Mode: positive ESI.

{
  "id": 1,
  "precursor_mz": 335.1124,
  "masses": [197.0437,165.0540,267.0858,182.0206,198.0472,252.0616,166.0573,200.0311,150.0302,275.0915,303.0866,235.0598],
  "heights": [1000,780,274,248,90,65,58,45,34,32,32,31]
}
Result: Tentatively COC1=CC(=O)CC(C)C12Oc1c(O)c(OC)cc(OC)c1C2=O or a related isomer (C17H18O7, [M+H]+). Likely class: Benzofurans. Retention time: 3.1 min.
Peak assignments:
  165.0540: C9H9O3+
  182.0206: C8H6O5+•
  197.0437: C9H9O5+
  267.0858: C13H15O6+ (C4H4O lost)
Chance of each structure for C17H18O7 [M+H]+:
  COC1=CC(=O)CC(C)C12Oc1c(O)c(OC)cc(OC)c1C2=O (36%)
  COC1=CC(=O)CC(C)C12Oc1cc(OC)c(O)c(OC)c1C2=O (in silico) (4%)
  none of these (60%)

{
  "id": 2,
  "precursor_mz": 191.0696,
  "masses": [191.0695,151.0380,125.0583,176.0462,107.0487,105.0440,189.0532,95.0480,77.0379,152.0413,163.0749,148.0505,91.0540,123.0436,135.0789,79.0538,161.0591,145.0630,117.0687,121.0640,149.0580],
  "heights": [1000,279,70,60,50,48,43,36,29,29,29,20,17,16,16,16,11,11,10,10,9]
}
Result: [M+H]+ of C11H10O3; best candidate, uncertain: Altechromone A, Cc1cc(=O)c2c(C)cc(O)cc2o1. Likely class: Benzopyrans. Retention time: 3.2 min.
Peak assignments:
  77.0379: C6H5+
  79.0538: C6H7+
  91.0540: C7H7+
  95.0480: C6H7O+ (C5H4O2 lost)
  107.0487: C7H7O+ (C4H4O2 lost)
  125.0583: C7H9O2+ (C4H2O lost)
  135.0789: C9H11O+ (C2O2 lost)
  151.0380: C8H7O3+ (C3H4 lost)
  161.0591: C10H9O2+ (CH2O lost)
  163.0749: C10H11O2+ (CO lost)
  176.0462: C10H8O3+•
  191.0695: precursor
Chance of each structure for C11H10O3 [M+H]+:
  Altechromone A, Cc1cc(=O)c2c(C)cc(O)cc2o1 (52%)
  7-Hydroxy-3,5-dimethyl-1H-isochromen-1-one, Cc1cc2c(C)cc(O)cc2c(=O)o1 (7%)
  6-hydroxy-2,7-dimethylchromen-4-one, Cc1cc(=O)c2cc(O)c(C)cc2o1 (7%)
  7-hydroxy-2,8-dimethylchromen-4-one, Cc1cc(=O)c2ccc(O)c(C)c2o1 (7%)
  none of these (27%)

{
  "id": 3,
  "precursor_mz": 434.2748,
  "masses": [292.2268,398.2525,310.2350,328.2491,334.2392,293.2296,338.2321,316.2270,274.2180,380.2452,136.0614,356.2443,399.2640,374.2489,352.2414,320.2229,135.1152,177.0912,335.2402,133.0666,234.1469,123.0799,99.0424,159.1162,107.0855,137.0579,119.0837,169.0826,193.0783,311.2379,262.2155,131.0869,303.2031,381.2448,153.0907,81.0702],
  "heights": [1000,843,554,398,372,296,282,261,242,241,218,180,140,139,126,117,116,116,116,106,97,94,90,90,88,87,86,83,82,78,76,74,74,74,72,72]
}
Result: Best ion formula, uncertain: C21H40NO8+. Retention time: 3.5 min.
Peak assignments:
  81.0702: C6H9+
  107.0855: C8H11+
  135.1152: C10H15+
  153.0907: C9H13O2+
  159.1162: C12H15+
  234.1469: C14H20NO2+
  292.2268: C18H30NO2+
  310.2350: C18H32NO3+
  316.2270: C20H30NO2+
  338.2321: C19H32NO4+ (C2H8O4 lost)
  381.2448: C18H37O8+ (C3H3N lost)
  398.2525: C21H36NO6+ (2 H2O lost)

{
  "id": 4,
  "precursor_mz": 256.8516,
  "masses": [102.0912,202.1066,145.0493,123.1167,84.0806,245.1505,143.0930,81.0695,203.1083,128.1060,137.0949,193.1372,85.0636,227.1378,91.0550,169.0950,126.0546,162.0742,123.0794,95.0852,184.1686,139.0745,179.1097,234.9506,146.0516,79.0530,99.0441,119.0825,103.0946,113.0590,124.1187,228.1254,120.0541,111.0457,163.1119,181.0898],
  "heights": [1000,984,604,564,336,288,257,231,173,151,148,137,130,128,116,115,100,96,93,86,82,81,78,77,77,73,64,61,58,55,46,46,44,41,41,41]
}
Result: No confident match or formula. Retention time: 2.4 min.

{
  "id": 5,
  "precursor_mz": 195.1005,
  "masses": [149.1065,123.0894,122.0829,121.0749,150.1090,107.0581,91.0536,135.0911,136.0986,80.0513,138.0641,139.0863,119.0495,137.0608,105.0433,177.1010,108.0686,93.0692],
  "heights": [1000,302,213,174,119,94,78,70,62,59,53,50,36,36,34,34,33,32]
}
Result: By mass alone: 149.1065 C9H13N2+, 139.0863 C7H11N2O+, 135.0911 C8H11N2+, 121.0749 C7H9N2+, 91.0536 C7H7+. Retention time: 2.6 min.

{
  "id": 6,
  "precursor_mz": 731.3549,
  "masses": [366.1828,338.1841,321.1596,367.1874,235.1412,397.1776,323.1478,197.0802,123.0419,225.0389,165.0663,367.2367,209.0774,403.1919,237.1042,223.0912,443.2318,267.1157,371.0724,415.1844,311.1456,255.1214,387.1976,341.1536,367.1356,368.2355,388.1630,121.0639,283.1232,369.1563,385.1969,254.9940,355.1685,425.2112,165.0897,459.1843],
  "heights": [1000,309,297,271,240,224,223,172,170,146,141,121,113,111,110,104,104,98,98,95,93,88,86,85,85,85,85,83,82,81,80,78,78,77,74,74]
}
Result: Best ion formula, uncertain: C42H47N6O6+. A better scan would help confirm this. Retention time: 3.5 min.
Peak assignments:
  121.0639: C8H9O+
  165.0897: C10H13O2+
  209.0774: C7H9N6O2+
  223.0912: C7H15N2O6+
  267.1157: C21H15+
  311.1456: C12H19N6O4+
  321.1596: C20H21N2O2+
  338.1841: C20H24N3O2+
  341.1536: C13H21N6O5+
  355.1685: C25H23O2+
  366.1828: C26H24NO+
  367.1356: C14H19N6O6+
  367.2367: C23H31N2O2+
  368.2355: C27H30N+
  371.0724: C15H11N6O6+
  385.1969: C19H25N6O3+
  387.1976: C15H27N6O6+
  388.1630: C23H22N3O3+
  397.1776: C27H25O3+
  403.1919: C29H25NO+•
  425.2112: C18H29N6O6+
  443.2318: C28H31N2O3+

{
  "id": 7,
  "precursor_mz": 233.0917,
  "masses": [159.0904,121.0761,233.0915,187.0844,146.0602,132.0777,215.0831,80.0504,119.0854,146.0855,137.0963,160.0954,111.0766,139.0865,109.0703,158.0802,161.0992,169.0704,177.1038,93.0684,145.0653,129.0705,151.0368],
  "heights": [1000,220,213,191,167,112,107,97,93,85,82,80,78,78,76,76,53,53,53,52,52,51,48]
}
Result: Best ion formula, uncertain: C12H13N2O3+. This ion alone may not settle the call. Retention time: 2.9 min.
Peak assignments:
  119.0854: C9H11+
  121.0761: C7H9N2+
  137.0963: C9H13O+ (C3N2O2 lost)
  146.0602: C9H8NO+ (C3H5NO2 lost)
  159.0904: C10H11N2+ (C2H2O3 lost)
  233.0915: precursor

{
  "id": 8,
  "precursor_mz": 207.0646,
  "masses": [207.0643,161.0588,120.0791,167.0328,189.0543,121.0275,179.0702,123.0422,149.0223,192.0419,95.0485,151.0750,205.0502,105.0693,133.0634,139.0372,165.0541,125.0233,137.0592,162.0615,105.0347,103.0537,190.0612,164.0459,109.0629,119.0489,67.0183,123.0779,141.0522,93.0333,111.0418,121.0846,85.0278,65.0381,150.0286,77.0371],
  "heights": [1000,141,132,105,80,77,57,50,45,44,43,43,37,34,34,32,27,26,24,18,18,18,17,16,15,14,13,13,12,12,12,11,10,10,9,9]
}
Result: Neutral losses: H2O to 189.0543, C2H2O to 165.0541, CH2O2 to 161.0588, C2H2O3 to 133.0634. By mass alone: 151.0750 C9H11O2+, 125.0233 C6H5O3+, 105.0693 C8H9+, 103.0537 C8H7+, 93.0333 C6H5O+, 85.0278 C4H5O2+, 65.0381 C5H5+. Retention time: 2.7 min.

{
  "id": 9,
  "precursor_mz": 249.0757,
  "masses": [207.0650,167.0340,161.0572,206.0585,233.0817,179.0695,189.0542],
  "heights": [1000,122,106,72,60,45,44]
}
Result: C13H13O5+; most likely C13H12O5 as [M+H]+. No structure assigned. Retention time: 2.8 min.
Peak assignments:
  179.0695: C10H11O3+ (C3H2O2 lost)
  189.0542: C11H9O3+ (C2H4O2 lost)
  207.0650: C11H11O4+ (C2H2O lost)

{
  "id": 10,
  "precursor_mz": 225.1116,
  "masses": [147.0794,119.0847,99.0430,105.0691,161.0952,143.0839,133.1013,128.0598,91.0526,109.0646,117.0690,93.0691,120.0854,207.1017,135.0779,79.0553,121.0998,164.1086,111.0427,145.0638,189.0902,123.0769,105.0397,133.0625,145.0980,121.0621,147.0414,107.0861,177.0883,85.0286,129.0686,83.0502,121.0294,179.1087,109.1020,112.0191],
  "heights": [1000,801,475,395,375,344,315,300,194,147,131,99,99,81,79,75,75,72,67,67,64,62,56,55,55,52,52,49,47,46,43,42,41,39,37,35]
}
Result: C12H17O4+; most likely C12H16O4 as [M+H]+. No structure assigned. Retention time: 3.1 min.
Peak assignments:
  85.0286: C4H5O2+
  93.0691: C7H9+
  99.0430: C5H7O2+
  105.0691: C8H9+
  109.0646: C7H9O+
  111.0427: C6H7O2+
  117.0690: C9H9+
  119.0847: C9H11+
  121.0998: C9H13+
  129.0686: C10H9+ (C2H8O4 lost)
  133.1013: C10H13+ (C2H4O4 lost)
  143.0839: C11H11+ (CH6O4 lost)
  145.0638: C10H9O+ (C2H8O3 lost)
  147.0794: C10H11O+ (C2H6O3 lost)
  161.0952: C11H13O+ (CH2O2 + H2O lost)
  189.0902: C12H13O2+ (2 H2O lost)

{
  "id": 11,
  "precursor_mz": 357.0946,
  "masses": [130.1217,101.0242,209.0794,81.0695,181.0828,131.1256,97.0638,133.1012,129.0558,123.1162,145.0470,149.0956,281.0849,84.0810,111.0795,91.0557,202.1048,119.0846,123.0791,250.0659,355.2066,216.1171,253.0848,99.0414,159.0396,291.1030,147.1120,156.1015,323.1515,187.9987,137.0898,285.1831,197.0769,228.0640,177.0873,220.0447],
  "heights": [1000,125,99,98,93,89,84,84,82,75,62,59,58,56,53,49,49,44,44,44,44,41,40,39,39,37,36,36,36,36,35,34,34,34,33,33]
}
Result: Best ion formula, uncertain: C19H17O7+. A better scan would help confirm this. Much of the strong signal is not assigned to this ion. Retention time: 3.1 min.

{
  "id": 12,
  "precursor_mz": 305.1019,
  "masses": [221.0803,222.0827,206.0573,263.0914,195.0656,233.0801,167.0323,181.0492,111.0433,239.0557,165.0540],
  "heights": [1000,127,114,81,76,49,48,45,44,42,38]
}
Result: C16H17O6+; most likely C16H16O6 as [M+H]+. No structure assigned. Retention time: 3.5 min.
Peak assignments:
  111.0433: C6H7O2+
  167.0323: C8H7O4+
  181.0492: C9H9O4+
  221.0803: C12H13O4+ (C4H4O2 lost)
  233.0801: C13H13O4+ (C3H4O2 lost)
Chance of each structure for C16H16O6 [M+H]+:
  COc1cc(OC)c2c(c1)OC1(C(=O)CC(=O)CC1C)C2=O (41%)
  none of these (59%)

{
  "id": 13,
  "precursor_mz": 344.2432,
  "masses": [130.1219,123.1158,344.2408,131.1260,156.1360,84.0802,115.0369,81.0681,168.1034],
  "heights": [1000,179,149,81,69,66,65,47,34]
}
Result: C18H34NO5+; most likely C18H33NO5 as [M+H]+. No structure assigned. A better scan would help confirm this. Retention time: 2.9 min.
Peak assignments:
  84.0802: C5H10N+
  123.1158: C9H15+
  130.1219: C7H16NO+
  344.2408: precursor

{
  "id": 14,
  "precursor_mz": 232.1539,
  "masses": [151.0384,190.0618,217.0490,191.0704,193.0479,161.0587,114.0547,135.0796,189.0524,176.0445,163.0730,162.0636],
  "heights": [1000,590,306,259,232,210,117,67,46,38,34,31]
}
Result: Best ion formula, uncertain: C11H22NO4+. Much of the strong signal is not assigned to this ion. Retention time: 2.9 min.

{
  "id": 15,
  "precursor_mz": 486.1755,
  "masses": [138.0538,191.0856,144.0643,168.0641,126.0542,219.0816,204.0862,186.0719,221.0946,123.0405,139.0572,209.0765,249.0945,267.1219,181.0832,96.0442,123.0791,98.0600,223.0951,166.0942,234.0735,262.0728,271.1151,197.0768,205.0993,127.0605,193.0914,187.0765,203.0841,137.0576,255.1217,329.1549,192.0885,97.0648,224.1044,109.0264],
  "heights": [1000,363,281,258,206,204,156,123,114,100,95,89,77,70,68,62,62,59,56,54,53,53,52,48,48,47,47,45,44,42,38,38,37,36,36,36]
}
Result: Best ion formula, uncertain: C25H28NO9+. Retention time: 3.4 min.
Peak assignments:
  96.0442: C5H6NO+
  98.0600: C5H8NO+
  126.0542: C6H8NO2+
  138.0538: C7H8NO2+
  144.0643: C6H10NO3+
  168.0641: C8H10NO3+
  203.0841: C16H11+
  204.0862: C8H14NO5+
  205.0993: C16H13+
  221.0946: C16H13O+
  223.0951: C12H15O4+
  249.0945: C10H17O7+
  267.1219: C14H19O5+
  271.1151: C13H19O6+

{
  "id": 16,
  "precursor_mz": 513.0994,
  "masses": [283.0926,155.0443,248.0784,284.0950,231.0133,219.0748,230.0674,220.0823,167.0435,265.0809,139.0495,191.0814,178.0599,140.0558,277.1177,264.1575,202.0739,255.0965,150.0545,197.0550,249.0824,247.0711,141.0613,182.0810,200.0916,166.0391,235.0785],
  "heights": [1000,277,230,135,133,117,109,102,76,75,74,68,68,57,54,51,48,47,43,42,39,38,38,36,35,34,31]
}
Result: C21H25N2O9S2+; most likely C21H24N2O9S2 as [M+H]+. No structure assigned. Retention time: 3.1 min.
Peak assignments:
  139.0495: C6H7N2O2+
  150.0545: C8H8NO2+
  155.0443: C6H7N2O3+
  167.0435: C7H7N2O3+
  191.0814: C10H11N2O2+
  197.0550: C8H9N2O4+
  219.0748: C11H11N2O3+
  220.0823: C9H18NOS2+
  248.0784: C12H12N2O4+•
  264.1575: C15H22NO3+
  277.1177: C14H17N2O4+
  283.0926: C13H19N2OS2+
Chance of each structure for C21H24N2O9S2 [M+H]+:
  Pretrichodermamide F, COc1ccc(C2SSC34CC5(O)C(O)C=CC(O)C5ON3C(=O)C2N(C)C4=O)c(O)c1OC (21%)
  none of these (79%)

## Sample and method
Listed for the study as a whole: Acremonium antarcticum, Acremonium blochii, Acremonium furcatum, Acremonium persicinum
MS platform: impact HD
Preparation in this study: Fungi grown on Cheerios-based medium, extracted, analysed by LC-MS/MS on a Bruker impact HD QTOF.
Method: LC-MS/MS, Bruker impact HD
Medium: Cheerios-based medium
Dataset: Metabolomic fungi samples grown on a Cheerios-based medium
